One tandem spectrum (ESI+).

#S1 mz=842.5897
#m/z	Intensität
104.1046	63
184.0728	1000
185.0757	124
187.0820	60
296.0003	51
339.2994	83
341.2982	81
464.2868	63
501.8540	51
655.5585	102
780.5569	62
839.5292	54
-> Likely formula C46H84NO10P ([M+H]+, ion C46H85NO10P+). Likely class: Glycerophospholipids. Estimated probability 0.73. Retention 8.8 min.
Peak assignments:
- 184.0728: C5H15NO4P+

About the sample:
Sample origin: Mus musculus
Mass spectrometer: maXis
This injection: health: healthy; material: gall bladder; background: antibiotic treated (ampicillin, vancomycin, neomycin, metronidazole); extract: methanol-water (7:3); method: C18 reverse phase, ESI positive, maXis Impact HD; treatment: vehicle gavage
Project: Antibiotic Mice All Tissue
Repository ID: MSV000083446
